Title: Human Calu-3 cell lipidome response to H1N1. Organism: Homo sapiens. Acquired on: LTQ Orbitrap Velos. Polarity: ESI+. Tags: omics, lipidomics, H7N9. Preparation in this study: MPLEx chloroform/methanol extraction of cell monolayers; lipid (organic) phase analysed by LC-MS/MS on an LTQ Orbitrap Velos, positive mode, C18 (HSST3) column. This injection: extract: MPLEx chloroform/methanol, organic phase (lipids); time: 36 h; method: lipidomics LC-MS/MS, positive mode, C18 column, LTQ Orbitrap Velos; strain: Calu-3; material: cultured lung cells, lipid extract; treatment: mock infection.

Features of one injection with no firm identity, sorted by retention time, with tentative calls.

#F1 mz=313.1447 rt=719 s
117.0699:100[C9H9+] 91.0543:95[C7H7+] 215.1426:74[C15H19O+ (loss of C4H2O3)] 107.0491:38[C7H7O+] 217.1010:36[C17H13+ (loss of C2H8O4)] 181.1009:34[C14H13+] 159.0802:34[C11H11O+] 105.0336:34[C7H5O+] 131.0491:22[C9H7O+] 129.0700:18[C10H9+] 209.0957:18[C15H13O+] 295.1479:16 207.1165:16[C16H15+] 187.1115:14[C13H15O+] 191.0855:12[C15H11+] 193.1009:11[C15H13+] 115.0542:11[C9H7+] 167.0853:10[C13H11+] 103.0543:9[C8H7+] 131.0851:7[C10H11+] 179.0854:7[C14H11+] 95.0856:6[C7H11+]
What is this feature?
Best ion formula, uncertain: C19H21O4+.

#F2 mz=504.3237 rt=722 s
375.1717:100[C21H28O4P+] 431.2339:65[C25H36O4P+ (loss of C4H11N)] 487.2954:19[C29H44O4P+ (loss of NH3)] 319.1079:4[C17H20O4P+] 409.8381:2 376.1588:2 504.3218:2[precursor]
Identity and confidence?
Best ion formula, uncertain: C29H47NO4P+.
Possible structures for C29H43O4P [M+NH4]+ (probability): 0.38 CC(C)(C)c1cc2c(c(C(C)(C)C)c1)OP(=O)(O)Oc1c(cc(C(C)(C)C)cc1C(C)(C)C)C2; 0.62 other

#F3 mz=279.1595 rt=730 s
149.0232:100[C8H5O3+] 174.9989:9 173.9907:7 110.0716:6 95.0857:4[C7H11+] 109.1012:4 218.9873:3 261.2207:3 121.1007:2
Identity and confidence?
Ion C16H23O4+, likely [M+H]+ of C16H22O4; structure open. This scan alone may not settle the call.
Possible structures for C16H22O4 [M+H]+ (probability): 0.30 Dibutyl phthalate, CCCCOC(=O)c1ccccc1C(=O)OCCCC; 0.05 Diisobutyl phthalate, CC(C)COC(=O)c1ccccc1C(=O)OCC(C)C; 0.65 other

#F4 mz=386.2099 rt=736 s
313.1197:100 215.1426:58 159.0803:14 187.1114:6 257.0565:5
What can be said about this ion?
Tentative formulas, best first: C19H33NO5P+, score 0.47.

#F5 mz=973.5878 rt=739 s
487.3224:100[C33H43O3+] 375.1588:55[C24H23O4+] 431.2313:48[C18H41O7P2+] 319.1127:9[C24H15O+] 262.9989:3 486.3392:2
What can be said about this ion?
Best ion formula, uncertain: C58H87O8P2+. This scan alone may not settle the call.
Possible structures for C29H43O4P [2M+H]+ (probability): 0.30 CC(C)(C)c1cc2c(c(C(C)(C)C)c1)OP(=O)(O)Oc1c(cc(C(C)(C)C)cc1C(C)(C)C)C2; 0.70 other

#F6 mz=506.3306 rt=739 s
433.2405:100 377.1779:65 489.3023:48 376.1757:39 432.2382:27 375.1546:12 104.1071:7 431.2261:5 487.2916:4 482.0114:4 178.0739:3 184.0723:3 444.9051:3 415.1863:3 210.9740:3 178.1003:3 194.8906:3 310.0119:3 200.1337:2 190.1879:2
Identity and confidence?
Best ion formula, uncertain: C29H47NO4P+. The selected precursor is its M+2 isotope peak.

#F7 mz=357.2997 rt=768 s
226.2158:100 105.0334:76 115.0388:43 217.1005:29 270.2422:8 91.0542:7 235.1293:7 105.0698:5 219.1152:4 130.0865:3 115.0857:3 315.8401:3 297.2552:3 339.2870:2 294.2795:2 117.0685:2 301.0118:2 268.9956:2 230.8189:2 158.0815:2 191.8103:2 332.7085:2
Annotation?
Best ion formula, uncertain: C21H41O4+.

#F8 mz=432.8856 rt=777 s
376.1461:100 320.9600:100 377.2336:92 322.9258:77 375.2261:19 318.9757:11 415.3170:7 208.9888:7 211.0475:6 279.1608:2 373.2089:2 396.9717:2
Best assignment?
Reads as inorganic or metal-containing ion. This scan alone may not settle the call.
